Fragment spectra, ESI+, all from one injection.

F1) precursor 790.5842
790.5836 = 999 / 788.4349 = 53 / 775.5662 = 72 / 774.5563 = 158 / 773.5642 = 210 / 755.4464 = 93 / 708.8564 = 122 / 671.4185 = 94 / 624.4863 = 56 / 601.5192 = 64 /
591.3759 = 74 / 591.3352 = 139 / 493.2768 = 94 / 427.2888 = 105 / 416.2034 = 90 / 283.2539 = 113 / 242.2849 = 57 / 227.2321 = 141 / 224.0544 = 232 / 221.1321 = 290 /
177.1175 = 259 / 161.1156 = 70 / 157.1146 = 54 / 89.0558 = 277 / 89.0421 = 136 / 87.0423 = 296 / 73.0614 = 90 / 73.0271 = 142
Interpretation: Ion formula probably C39H84NO14+. This scan alone may not settle the call. Retention 159 s.

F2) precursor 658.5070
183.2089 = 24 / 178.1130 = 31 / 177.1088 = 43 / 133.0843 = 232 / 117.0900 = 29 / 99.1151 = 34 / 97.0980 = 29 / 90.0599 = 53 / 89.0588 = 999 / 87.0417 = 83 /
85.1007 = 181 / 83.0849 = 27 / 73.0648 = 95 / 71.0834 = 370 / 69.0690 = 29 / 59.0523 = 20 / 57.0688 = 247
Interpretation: [M+NH4]+ of C33H68O11; a weak lead is C13-Alcohol-10-ethoxylate, CCCCCCCCCCCCCOCCOCCOCCOCCOCCOCCOCCOCCOCCOCCO or something close to it. Likely class: Organooxygen compounds. Retention 160 s.
Annotated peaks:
133.0843 = C6H13O3+
89.0588 = C4H9O2+
85.1007 = C6H13+
73.0648 = C4H9O+
57.0688 = C4H9+
Ranked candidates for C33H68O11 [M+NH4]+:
38% C13-Alcohol-10-ethoxylate, CCCCCCCCCCCCCOCCOCCOCCOCCOCCOCCOCCOCCOCCOCCO
4% CC(C)CCCCCCCCCCOCCOCCOCCOCCOCCOCCOCCOCCOCCOCCO
58% other

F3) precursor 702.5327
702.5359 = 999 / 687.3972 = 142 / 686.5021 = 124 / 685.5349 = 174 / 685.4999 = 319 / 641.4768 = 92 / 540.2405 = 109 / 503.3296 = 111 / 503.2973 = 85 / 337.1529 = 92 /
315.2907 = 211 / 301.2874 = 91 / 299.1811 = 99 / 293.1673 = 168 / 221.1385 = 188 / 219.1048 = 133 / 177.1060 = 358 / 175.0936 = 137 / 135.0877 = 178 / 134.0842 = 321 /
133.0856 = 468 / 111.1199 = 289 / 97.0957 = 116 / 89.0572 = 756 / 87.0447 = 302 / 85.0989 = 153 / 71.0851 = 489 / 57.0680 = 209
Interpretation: Ion formula probably C35H76NO12+. Retention 160 s.

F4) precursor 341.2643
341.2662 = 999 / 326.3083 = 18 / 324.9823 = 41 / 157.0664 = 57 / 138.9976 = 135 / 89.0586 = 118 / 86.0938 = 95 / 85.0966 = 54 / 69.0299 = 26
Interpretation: Ion formula probably C18H38NaO4+. This ion alone may not settle the call. Retention 160 s.

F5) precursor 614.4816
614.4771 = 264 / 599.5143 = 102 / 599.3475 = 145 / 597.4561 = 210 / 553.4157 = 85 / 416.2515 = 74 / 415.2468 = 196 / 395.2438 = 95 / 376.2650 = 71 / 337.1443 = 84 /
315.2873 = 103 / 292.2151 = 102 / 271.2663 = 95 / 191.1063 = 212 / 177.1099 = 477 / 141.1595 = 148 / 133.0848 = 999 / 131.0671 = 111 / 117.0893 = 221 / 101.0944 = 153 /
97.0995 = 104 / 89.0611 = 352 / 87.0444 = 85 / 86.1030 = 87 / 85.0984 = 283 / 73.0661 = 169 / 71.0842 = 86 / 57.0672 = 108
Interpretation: Likely formula C31H64O10 ([M+NH4]+, ion C31H68NO10+). Likely class: Organooxygen compounds. Retention 161 s.
Annotated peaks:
614.4771 = C31H68NO10+ (precursor)
597.4561 = C31H65O10+
315.2873 = C19H39O3+
191.1063 = C12H15O2+
177.1099 = C8H17O4+
133.0848 = C6H13O3+
117.0893 = C6H13O2+
101.0944 = C6H13O+
97.0995 = C7H13+
87.0444 = C4H7O2+
73.0661 = C4H9O+
71.0842 = C5H11+
Ranked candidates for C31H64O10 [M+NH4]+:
44% CCCCCCCCCCCCCOCCOCCOCCOCCOCCOCCOCCOCCOCCO
3% CC(C)CCCCCCCCCCOCCOCCOCCOCCOCCOCCOCCOCCOCCO
53% other

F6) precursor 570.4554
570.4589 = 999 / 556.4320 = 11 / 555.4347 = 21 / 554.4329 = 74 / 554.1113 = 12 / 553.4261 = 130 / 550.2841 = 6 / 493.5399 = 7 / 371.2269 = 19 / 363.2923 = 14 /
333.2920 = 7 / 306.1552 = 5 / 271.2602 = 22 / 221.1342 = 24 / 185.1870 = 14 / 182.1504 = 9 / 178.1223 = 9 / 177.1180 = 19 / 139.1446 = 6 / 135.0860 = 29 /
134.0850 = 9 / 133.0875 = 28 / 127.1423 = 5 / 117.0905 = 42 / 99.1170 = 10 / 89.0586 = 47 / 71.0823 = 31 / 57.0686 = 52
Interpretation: The ion is C29H64NO9+. This scan alone may not settle the call. Retention 162 s.
Annotated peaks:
570.4589 = C29H64NO9+ (precursor)
553.4261 = C29H61O9+
371.2269 = C16H35O9+
271.2602 = C17H35O2+
117.0905 = C6H13O2+
99.1170 = C7H15+
89.0586 = C4H9O2+
57.0686 = C4H9+

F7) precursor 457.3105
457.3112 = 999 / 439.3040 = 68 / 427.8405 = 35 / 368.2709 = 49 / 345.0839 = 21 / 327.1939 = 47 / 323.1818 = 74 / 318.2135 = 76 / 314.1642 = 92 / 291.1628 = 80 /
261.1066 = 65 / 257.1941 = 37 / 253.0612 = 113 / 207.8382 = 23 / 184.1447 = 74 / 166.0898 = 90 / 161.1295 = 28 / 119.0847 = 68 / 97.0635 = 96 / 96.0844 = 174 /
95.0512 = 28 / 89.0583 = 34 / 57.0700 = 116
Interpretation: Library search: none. No formula scored well. By mass alone: 89.0583 C4H9O2+, 57.0700 C4H9+. Commonly read as 89.0583 (polyethylene glycol unit), though other structures fit. Retention 162 s.

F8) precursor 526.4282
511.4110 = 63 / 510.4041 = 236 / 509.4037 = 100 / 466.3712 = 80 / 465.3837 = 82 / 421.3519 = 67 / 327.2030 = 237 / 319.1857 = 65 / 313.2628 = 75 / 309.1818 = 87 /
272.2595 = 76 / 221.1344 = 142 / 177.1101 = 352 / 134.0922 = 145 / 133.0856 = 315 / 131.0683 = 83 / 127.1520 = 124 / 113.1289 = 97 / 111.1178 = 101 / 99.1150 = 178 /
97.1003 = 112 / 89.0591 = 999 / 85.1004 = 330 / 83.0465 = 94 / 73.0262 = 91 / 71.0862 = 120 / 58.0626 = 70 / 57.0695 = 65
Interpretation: [M+NH4]+ of C27H56O8; a weak lead is CCCCCCCCCCCCCOCCOCCOCCOCCOCCOCCOCCO or something close to it. Likely class: Organooxygen compounds. This scan alone may not settle the call. Retention 163 s.
Annotated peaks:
509.4037 = C27H57O8+
466.3712 = C24H52NO7+
421.3519 = C23H49O6+
327.2030 = C14H31O8+
272.2595 = C16H34NO2+
131.0683 = C6H11O3+
111.1178 = C8H15+
99.1150 = C7H15+
97.1003 = C7H13+
85.1004 = C6H13+
71.0862 = C5H11+
57.0695 = C4H9+
Ranked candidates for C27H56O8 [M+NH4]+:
63% CCCCCCCCCCCCCOCCOCCOCCOCCOCCOCCOCCO
3% CC(C)CCCCCCCCCCOCCOCCOCCOCCOCCOCCOCCO
34% other

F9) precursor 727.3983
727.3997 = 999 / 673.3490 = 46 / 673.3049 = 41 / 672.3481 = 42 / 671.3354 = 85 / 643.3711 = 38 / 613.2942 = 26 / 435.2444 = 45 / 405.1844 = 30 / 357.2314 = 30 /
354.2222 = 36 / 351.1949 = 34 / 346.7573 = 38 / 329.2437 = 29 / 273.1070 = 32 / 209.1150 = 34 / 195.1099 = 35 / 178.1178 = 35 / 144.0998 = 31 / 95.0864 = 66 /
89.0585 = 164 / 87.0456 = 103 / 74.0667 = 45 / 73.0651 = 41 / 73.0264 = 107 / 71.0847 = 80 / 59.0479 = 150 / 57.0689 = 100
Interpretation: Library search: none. No formula scored well. Mass differences fit C4H8 to 671.3354. By mass alone: 95.0864 C7H11+, 89.0585 C4H9O2+, 71.0847 C5H11+, 59.0479 C3H7O+, 57.0689 C4H9+. Commonly read as 89.0585 (polyethylene glycol unit), though other structures fit. Retention 165 s.

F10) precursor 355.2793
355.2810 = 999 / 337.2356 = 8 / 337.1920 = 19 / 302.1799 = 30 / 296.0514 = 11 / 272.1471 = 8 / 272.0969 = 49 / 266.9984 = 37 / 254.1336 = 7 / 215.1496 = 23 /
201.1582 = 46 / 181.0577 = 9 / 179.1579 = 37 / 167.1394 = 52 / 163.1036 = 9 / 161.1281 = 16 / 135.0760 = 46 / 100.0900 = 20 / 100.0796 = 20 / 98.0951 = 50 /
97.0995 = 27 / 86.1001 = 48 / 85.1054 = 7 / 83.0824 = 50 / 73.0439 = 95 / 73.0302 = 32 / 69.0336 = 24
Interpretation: Likely siloxane background ion. This scan alone may not settle the call. Retention 166 s.

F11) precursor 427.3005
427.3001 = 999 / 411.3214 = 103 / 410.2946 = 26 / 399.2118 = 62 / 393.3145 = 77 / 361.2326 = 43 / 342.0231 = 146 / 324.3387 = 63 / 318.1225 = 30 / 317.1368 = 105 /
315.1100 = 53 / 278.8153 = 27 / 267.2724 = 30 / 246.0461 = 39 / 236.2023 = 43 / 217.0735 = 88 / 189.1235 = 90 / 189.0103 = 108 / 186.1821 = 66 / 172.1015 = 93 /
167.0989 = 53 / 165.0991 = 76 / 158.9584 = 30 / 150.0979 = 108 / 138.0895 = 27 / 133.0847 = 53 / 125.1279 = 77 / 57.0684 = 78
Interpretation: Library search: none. No formula scored well. Mass differences fit H2S to 393.3145. By mass alone: 57.0684 C4H9+. Retention 168 s.

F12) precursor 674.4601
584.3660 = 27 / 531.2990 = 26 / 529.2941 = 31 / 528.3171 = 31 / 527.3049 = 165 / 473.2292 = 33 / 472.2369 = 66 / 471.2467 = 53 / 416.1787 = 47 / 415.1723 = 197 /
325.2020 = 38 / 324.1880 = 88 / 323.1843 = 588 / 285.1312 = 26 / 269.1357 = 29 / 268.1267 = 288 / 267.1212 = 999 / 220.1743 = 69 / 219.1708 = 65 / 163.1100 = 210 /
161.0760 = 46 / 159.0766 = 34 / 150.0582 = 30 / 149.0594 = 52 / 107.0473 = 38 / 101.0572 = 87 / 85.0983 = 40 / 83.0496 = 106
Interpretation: [M+NH4]+ of C39H60O8; best candidate, uncertain: CC(C)(C)c1cc(CCC(=O)OCC(CO)(CO)COC(=O)CCc2cc(C(C)(C)C)c(O)c(C(C)(C)C)c2)cc(C(C)(C)C)c1O. Likely class: Benzene and substituted derivatives. Retention 169 s.
Annotated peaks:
323.1843 = C18H27O5+
267.1212 = C14H19O5+
163.1100 = C11H15O+
149.0594 = C9H9O2+
83.0496 = C5H7O+
Ranked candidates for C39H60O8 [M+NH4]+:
65% CC(C)(C)c1cc(CCC(=O)OCC(CO)(CO)COC(=O)CCc2cc(C(C)(C)C)c(O)c(C(C)(C)C)c2)cc(C(C)(C)C)c1O
35% other

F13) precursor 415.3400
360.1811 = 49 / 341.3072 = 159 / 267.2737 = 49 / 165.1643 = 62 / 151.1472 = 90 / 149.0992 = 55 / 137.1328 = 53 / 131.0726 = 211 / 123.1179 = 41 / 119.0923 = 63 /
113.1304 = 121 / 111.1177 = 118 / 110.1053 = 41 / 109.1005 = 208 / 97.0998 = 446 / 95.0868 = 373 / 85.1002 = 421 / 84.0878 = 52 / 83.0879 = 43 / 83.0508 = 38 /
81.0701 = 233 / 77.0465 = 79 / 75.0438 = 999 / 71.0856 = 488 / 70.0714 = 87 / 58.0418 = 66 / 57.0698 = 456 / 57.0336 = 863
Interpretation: Likely formula C24H46O5 ([M+H]+, ion C24H47O5+). Likely class: Glycerolipids. Retention 170 s.
Annotated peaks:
341.3072 = C21H41O3+
165.1643 = C12H21+
151.1472 = C11H19+
137.1328 = C10H17+
123.1179 = C9H15+
111.1177 = C8H15+
109.1005 = C8H13+
97.0998 = C7H13+
95.0868 = C7H11+
85.1002 = C6H13+
81.0701 = C6H9+
75.0438 = C3H7O2+
71.0856 = C5H11+
57.0698 = C4H9+
57.0336 = C3H5O+
Ranked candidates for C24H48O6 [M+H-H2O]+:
11% 3-(2,3-Dihydroxypropoxy)-2-hydroxypropyl stearate, CCCCCCCCCCCCCCCCCC(=O)OCC(O)COCC(O)CO
3% [2-(2,3-dihydroxypropoxy)-3-hydroxypropyl] octadecanoate, CCCCCCCCCCCCCCCCCC(=O)OCC(CO)OCC(O)CO
86% other

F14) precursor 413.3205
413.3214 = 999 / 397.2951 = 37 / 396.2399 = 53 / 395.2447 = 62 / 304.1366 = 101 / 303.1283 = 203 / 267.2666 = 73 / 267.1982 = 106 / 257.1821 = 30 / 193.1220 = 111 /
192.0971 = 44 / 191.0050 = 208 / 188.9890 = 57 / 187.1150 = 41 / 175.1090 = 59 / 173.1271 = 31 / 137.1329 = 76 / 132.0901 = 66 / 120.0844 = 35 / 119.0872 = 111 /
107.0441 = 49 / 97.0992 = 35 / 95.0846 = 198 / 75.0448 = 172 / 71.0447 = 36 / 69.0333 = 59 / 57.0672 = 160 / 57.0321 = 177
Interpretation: Ion formula probably C24H45O5+. This scan alone may not settle the call. Retention 172 s.

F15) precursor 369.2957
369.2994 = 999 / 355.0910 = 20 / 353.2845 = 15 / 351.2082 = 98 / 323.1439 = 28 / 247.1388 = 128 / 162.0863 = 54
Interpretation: Likely siloxane background ion. This scan alone may not settle the call. Retention 174 s.

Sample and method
Species: Antarctic bacteria
Mass spectrometer: Agilent QTOF
Project: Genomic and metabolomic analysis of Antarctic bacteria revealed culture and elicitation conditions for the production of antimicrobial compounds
